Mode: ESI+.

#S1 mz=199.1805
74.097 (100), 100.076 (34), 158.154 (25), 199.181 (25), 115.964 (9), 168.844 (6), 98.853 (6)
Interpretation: Ion C11H23N2O+, likely [M+H]+ of C11H22N2O; structure open. Retention time: 586 s.
Structure candidates for C11H22N2O [M+H]+, most likely first: 3-cyclohexyl-1,1-diethylurea, CCN(CC)C(=O)NC1CCCCC1, p=36%; not listed, p=64%
Peak formulas, by exact mass: 74.097: C4H12N+; 100.076: C5H10NO+ (loss of C6H13N); 158.154: C9H20NO+ (loss of C2H3N); 199.181: C11H23N2O+ precursor

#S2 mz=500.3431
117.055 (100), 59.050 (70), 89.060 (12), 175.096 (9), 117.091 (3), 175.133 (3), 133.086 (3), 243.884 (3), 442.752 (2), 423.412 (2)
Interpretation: Ion C23H50NO10+, likely [M+NH4]+ of C23H46O10; structure open. Retention time: 263 s.
Structure candidates for C23H46O10 [M+NH4]+, most likely first: CC(O)COC(C)COC(C)COC(C)COC(C)COC(C)COC(C)COCC(=O)O (in silico), p=14%; CC(CO)OCC(C)OCC(C)OCC(C)OCC(C)OCC(C)OCC(C)OCC(=O)O (in silico), p=4%; not listed, p=82%
Peak formulas, by exact mass: 59.050: C3H7O+; 89.060: C4H9O2+; 117.055: C5H9O3+; 175.096: C8H15O4+

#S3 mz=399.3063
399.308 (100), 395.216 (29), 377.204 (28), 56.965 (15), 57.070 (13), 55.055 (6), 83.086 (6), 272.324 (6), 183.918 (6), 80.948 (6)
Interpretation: Low-mass fragments fit 83.086 C6H11+, 57.070 C4H9+, 55.055 C4H7+. Formula: undetermined. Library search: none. Retention time: 425 s.

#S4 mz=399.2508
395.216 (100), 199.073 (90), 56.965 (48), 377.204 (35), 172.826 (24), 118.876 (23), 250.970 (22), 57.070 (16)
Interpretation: Composition C18H40O7P+; not identified further. Retention time: 423 s.

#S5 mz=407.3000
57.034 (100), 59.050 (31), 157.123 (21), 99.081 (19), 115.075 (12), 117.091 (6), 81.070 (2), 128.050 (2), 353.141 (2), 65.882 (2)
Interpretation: Tentatively C=CCOCC(C)OCC(C)OCC(C)OCC(C)OCC(C)OCC(C)O (C21H42O7, [M+H]+). Class: Organooxygen compounds. Retention time: 315 s.
Structure candidates for C21H42O7 [M+H]+, most likely first: C=CCOCC(C)OCC(C)OCC(C)OCC(C)OCC(C)OCC(C)O, p=54%; not listed, p=46%
Peak formulas, by exact mass: 57.034: C3H5O+; 59.050: C3H7O+; 99.081: C6H11O+; 115.075: C6H11O2+; 117.091: C6H13O2+; 157.123: C9H17O2+

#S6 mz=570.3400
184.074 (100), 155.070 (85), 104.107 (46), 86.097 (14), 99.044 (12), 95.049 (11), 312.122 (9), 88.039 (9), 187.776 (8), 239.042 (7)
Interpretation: Low-mass fragments fit 155.070 C8H11O3+, 104.107 C5H14NO+, 99.044 C5H7O2+, 95.049 C6H7O+, 88.039 C3H6NO2+, 86.097 C5H12N+. Possible markers: 104.107 (choline). Tentative formulas, best first: C31H49NNaO7+, score 0.29. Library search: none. Retention time: 356 s.

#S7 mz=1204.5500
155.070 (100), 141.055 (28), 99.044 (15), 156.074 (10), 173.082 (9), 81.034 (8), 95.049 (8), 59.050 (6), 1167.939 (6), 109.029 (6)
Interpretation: Low-mass fragments fit 155.070 C8H11O3+, 141.055 C7H9O3+, 109.029 C6H5O2+, 99.044 C5H7O2+, 95.049 C6H7O+, 81.034 C5H5O+, 59.050 C3H7O+. Formula: undetermined. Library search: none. Retention time: 327 s.

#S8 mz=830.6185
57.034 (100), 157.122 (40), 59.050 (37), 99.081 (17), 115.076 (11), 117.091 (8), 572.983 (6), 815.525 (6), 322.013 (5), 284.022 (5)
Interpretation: Ion C42H88NO14+, likely [M+NH4]+ of C42H84O14; structure open. Retention time: 450 s.
Structure candidates for C42H84O14 [M+NH4]+, most likely first: C=CCOC(C)COC(C)COC(C)COC(C)COC(C)COC(C)COC(C)COC(C)COC(C)COC(C)COC(C)COC(C)COC(C)CO (in silico), p=15%; C=CCOCC(C)OCC(C)OCC(C)OCC(C)OCC(C)OCC(C)OCC(C)OCC(C)OCC(C)OCC(C)OCC(C)OCC(C)OCC(C)O (in silico), p=6%; not listed, p=79%
Peak formulas, by exact mass: 57.034: C3H5O+; 59.050: C3H7O+; 99.081: C6H11O+; 115.076: C6H11O2+; 117.091: C6H13O2+; 157.122: C9H17O2+

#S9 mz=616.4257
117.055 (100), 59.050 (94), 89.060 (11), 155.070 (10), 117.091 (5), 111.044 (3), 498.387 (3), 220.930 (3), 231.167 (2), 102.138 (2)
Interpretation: Ion C29H62NO12+, likely [M+NH4]+ of C29H58O12; structure open. Retention time: 303 s.
Structure candidates for C29H58O12 [M+NH4]+, most likely first: CC(O)COC(C)COC(C)COC(C)COC(C)COC(C)COC(C)COC(C)COC(C)COCC(=O)O (in silico), p=14%; CC(CO)OCC(C)OCC(C)OCC(C)OCC(C)OCC(C)OCC(C)OCC(C)OCC(C)OCC(=O)O (in silico), p=4%; not listed, p=82%
Peak formulas, by exact mass: 59.050: C3H7O+; 89.060: C4H9O2+; 117.055: C5H9O3+; 117.091: C6H13O2+; 155.070: C8H11O3+

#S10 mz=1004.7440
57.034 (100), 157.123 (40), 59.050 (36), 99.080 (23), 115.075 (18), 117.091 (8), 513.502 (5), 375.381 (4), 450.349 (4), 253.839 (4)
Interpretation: Low-mass fragments fit 157.123 C9H17O2+, 117.091 C6H13O2+, 115.075 C6H11O2+, 99.080 C6H11O+, 59.050 C3H7O+, 57.034 C3H5O+. Formula: undetermined. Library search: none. Retention time: 497 s.

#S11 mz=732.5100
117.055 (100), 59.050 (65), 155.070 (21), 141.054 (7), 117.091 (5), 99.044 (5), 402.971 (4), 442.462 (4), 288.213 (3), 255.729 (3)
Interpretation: Low-mass fragments fit 141.054 C7H9O3+, 117.091 C6H13O2+, 117.055 C5H9O3+, 99.044 C5H7O2+, 59.050 C3H7O+. Formula: undetermined. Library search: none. Retention time: 338 s.

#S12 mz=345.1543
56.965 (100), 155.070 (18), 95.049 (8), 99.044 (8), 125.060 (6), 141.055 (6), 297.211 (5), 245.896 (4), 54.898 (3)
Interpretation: Composition C16H25O8+; not identified further. This scan alone may not settle the call. Some main peaks are unassigned, so the spectrum may be mixed. Retention time: 399 s.

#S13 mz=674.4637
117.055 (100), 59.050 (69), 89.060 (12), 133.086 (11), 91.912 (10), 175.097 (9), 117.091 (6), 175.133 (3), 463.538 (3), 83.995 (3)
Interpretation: Tentative composition C39H64NO8+. The call may need more than this one scan. Retention time: 322 s.
Structure candidates for C39H60O8 [M+NH4]+, most likely first: CC(C)(C)c1cc(CCC(=O)OCC(CO)(CO)COC(=O)CCc2cc(C(C)(C)C)c(O)c(C(C)(C)C)c2)cc(C(C)(C)C)c1O, p=47%; not listed, p=53%
Peak formulas, by exact mass: 59.050: C3H7O+; 117.055: C5H9O3+; 117.091: C6H13O2+; 175.097: C8H15O4+

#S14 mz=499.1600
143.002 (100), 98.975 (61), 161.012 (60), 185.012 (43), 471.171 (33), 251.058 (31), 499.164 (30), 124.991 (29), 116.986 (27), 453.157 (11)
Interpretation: Formula: undetermined. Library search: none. Retention time: 334 s.

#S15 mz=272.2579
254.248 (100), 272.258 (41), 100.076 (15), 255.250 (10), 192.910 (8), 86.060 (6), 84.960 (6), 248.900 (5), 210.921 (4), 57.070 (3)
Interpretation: Ion C16H34NO2+, likely [M+H]+ of C16H33NO2; structure open. Retention time: 310 s.
Structure candidates for C16H33NO2 [M+H]+, most likely first: CCCCCCCCCCCCN1CCOC(O)C1 (in silico), p=11%; not listed, p=89%
Peak formulas, by exact mass: 86.060: C4H8NO+; 100.076: C5H10NO+; 254.248: C16H32NO+ (loss of H2O); 272.258: C16H34NO2+ precursor

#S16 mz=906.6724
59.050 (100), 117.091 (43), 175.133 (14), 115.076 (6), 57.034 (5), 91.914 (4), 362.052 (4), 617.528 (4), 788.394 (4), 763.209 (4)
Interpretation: [M+NH4]+ of C45H92O16, probably CC(O)COC(C)COC(C)COC(C)COC(C)COC(C)COC(C)COC(C)COC(C)COC(C)COC(C)COC(C)COC(C)COC(C)COC(C)CO. Class: Organooxygen compounds. Retention time: 406 s.
Structure candidates for C45H92O16 [M+NH4]+, most likely first: CC(O)COC(C)COC(C)COC(C)COC(C)COC(C)COC(C)COC(C)COC(C)COC(C)COC(C)COC(C)COC(C)COC(C)COC(C)CO, p=77%; not listed, p=23%
Peak formulas, by exact mass: 57.034: C3H5O+; 59.050: C3H7O+; 115.076: C6H11O2+; 117.091: C6H13O2+; 175.133: C9H19O3+

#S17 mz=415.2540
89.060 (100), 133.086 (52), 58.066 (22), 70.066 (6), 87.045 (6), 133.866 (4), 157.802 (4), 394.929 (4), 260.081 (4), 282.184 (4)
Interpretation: [M+H]+ of C18H38O10, probably Nonaethylene glycol, OCCOCCOCCOCCOCCOCCOCCOCCOCCO. Class: Organooxygen compounds. Retention time: 187 s.
Structure candidates for C18H38O10 [M+H]+, most likely first: Nonaethylene glycol, OCCOCCOCCOCCOCCOCCOCCOCCOCCO, p=89%; not listed, p=11%
Peak formulas, by exact mass: 87.045: C4H7O2+; 89.060: C4H9O2+; 133.086: C6H13O3+

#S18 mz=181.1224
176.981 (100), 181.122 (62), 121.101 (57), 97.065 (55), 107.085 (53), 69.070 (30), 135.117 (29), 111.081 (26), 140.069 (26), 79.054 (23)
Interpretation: Composition C11H17O2+; not identified further. Retention time: 211 s.
Peak formulas, by exact mass: 69.070: C5H9+; 79.054: C6H7+; 97.065: C6H9O+ (loss of C5H8O); 107.085: C8H11+ (loss of C3H6O2); 111.081: C7H11O+ (loss of C4H6O); 121.101: C9H13+ (loss of C2H4O2); 135.117: C10H15+ (loss of CH2O2); 181.122: C11H17O2+ precursor

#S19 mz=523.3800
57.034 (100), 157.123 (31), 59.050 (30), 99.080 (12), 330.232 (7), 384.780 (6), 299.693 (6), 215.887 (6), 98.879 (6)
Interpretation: Low-mass fragments fit 157.123 C9H17O2+, 99.080 C6H11O+, 59.050 C3H7O+, 57.034 C3H5O+. Tentative formulas, best first: C34H51O4+, score 0.19. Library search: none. Retention time: 360 s.

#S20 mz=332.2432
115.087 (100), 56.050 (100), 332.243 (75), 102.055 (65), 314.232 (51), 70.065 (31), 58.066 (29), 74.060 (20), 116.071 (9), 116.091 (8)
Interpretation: Ion C17H34NO5+, likely [M+H]+ of C17H33NO5; structure open. Class: Carboxylic acids and derivatives. Retention time: 255 s.
Peak formulas, by exact mass: 56.050: C3H6N+; 58.066: C3H8N+; 70.065: C4H8N+; 74.060: C3H8NO+; 102.055: C4H8NO2+; 116.071: C5H10NO2+; 314.232: C17H32NO4+ (loss of H2O); 332.243: C17H34NO5+ precursor

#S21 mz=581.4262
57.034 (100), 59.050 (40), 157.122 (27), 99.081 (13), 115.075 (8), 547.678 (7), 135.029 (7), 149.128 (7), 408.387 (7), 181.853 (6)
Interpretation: Ion C30H61O10+, likely [M+H]+ of C30H60O10; structure open. Class: Organooxygen compounds. Retention time: 381 s.
Structure candidates, most likely first: C=CCOCC(C)OCC(C)OCC(C)OCC(C)OCC(C)OCC(C)OCC(C)OCC(C)OCC(C)O as [M+H]+ (in silico), p=9%; PPG (10), CC(O)COC(C)COC(C)COC(C)COC(C)COC(C)COC(C)COC(C)COC(C)COC(C)CO as [M+H-H2O]+, p=9%; C=CCOC(C)COC(C)COC(C)COC(C)COC(C)COC(C)COC(C)COC(C)COC(C)CO as [M+H]+ (in silico), p=5%; C=CCOCC(C)OCC(C)OCC(C)OCC(C)O as [2M+H]+, p=5%; not listed, p=72%
Peak formulas, by exact mass: 57.034: C3H5O+; 59.050: C3H7O+; 99.081: C6H11O+; 115.075: C6H11O2+; 135.029: C4H7O5+; 157.122: C9H17O2+

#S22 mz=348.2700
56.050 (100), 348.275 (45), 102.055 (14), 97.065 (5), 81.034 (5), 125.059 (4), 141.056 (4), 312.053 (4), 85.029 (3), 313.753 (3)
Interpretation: Low-mass fragments fit 102.055 C4H8NO2+, 97.065 C6H9O+, 56.050 C3H6N+. Formula: undetermined. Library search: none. Retention time: 303 s.

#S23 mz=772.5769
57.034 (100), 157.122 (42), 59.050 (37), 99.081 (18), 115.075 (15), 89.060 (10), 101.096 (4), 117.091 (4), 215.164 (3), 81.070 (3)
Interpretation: Ion C39H82NO13+, likely [M+NH4]+ of C39H78O13; structure open. Retention time: 433 s.
Structure candidates for C39H78O13 [M+NH4]+, most likely first: C=CCOCC(C)OCC(C)OCC(C)OCC(C)OCC(C)OCC(C)OCC(C)OCC(C)OCC(C)OCC(C)OCC(C)OCC(C)O (in silico), p=13%; C=CCOC(C)COC(C)COC(C)COC(C)COC(C)COC(C)COC(C)COC(C)COC(C)COC(C)COC(C)COC(C)CO (in silico), p=6%; not listed, p=81%
Peak formulas, by exact mass: 57.034: C3H5O+; 59.050: C3H7O+; 89.060: C4H9O2+; 99.081: C6H11O+; 101.096: C6H13O+; 115.075: C6H11O2+; 157.122: C9H17O2+

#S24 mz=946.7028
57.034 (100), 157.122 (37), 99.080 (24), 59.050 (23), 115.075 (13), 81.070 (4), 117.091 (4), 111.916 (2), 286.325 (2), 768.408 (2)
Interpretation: Low-mass fragments fit 157.122 C9H17O2+, 115.075 C6H11O2+, 99.080 C6H11O+, 59.050 C3H7O+, 57.034 C3H5O+. Formula: undetermined. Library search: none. Retention time: 483 s.

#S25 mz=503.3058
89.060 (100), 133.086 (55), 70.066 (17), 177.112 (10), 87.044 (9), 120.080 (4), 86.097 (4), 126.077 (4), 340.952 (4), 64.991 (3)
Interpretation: Low-mass fragments fit 133.086 C6H13O3+, 89.060 C4H9O2+, 87.044 C4H7O2+, 70.066 C4H8N+. Possible markers: 133.086 (polyethylene glycol unit), 89.060 (polyethylene glycol unit), 70.066 (proline immonium). Formula: undetermined. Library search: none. Retention time: 187 s.

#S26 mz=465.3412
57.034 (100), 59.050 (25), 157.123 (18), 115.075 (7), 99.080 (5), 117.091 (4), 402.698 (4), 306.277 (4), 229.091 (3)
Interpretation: Ion C24H49O8+, likely [M+H]+ of C24H48O8; structure open. Class: Organooxygen compounds. Retention time: 339 s.
Structure candidates, most likely first: C=CCOCC(C)OCC(C)OCC(C)OCC(C)OCC(C)OCC(C)OCC(C)O as [M+H]+ (in silico), p=16%; PPG (8), CC(O)COC(C)COC(C)COC(C)COC(C)COC(C)COC(C)COC(C)CO as [M+H-H2O]+, p=10%; not listed, p=74%
Peak formulas, by exact mass: 57.034: C3H5O+; 59.050: C3H7O+; 99.080: C6H11O+; 115.075: C6H11O2+; 157.123: C9H17O2+

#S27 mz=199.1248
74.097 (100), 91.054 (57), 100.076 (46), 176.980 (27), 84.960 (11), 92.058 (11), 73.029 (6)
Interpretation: Low-mass fragments fit 91.054 C7H7+, 74.097 C4H12N+. Possible markers: 91.054 (benzyl or tropylium). Formula: undetermined. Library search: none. Retention time: 192 s.

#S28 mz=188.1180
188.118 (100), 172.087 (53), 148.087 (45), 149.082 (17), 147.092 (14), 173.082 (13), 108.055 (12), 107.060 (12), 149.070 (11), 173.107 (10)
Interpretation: Tentative composition C11H14N3+. Retention time: 708 s.
Peak formulas, by exact mass: 107.060: C6H7N2+ (loss of C5H7N); 108.055: C5H6N3+ (loss of C6H8); 147.092: C9H11N2+ (loss of C2H3N); 148.087: C8H10N3+ (loss of C3H4); 172.087: C10H10N3+ (loss of CH4); 188.118: C11H14N3+ precursor

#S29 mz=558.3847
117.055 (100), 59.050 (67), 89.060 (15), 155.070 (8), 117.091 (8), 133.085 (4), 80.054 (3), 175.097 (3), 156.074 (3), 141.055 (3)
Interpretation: Ion C26H56NO11+, likely [M+NH4]+ of C26H52O11; structure open. Retention time: 284 s.
Structure candidates for C26H52O11 [M+NH4]+, most likely first: CC(O)COC(C)COC(C)COC(C)COC(C)COC(C)COC(C)COC(C)COCC(=O)O (in silico), p=11%; CC(CO)OCC(C)OCC(C)OCC(C)OCC(C)OCC(C)OCC(C)OCC(C)OCC(=O)O (in silico), p=3%; not listed, p=86%
Peak formulas, by exact mass: 59.050: C3H7O+; 89.060: C4H9O2+; 117.055: C5H9O3+; 117.091: C6H13O2+; 155.070: C8H11O3+

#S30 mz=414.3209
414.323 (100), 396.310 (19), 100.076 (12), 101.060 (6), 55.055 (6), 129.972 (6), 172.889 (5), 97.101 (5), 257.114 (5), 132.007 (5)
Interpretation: Tentative composition C23H44NO5+. Retention time: 289 s.
Peak formulas, by exact mass: 55.055: C4H7+; 97.101: C7H13+; 100.076: C5H10NO+; 101.060: C5H9O2+; 396.310: C23H42NO4+ (loss of H2O); 414.323: C23H44NO5+ precursor

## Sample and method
Organism or sample type: Homo sapiens
Acquired on: Q Exactive
Time: 19:00 h
Material: saliva
Extract: 80% methanol
Project: SEED - Saliva Dataset
Repository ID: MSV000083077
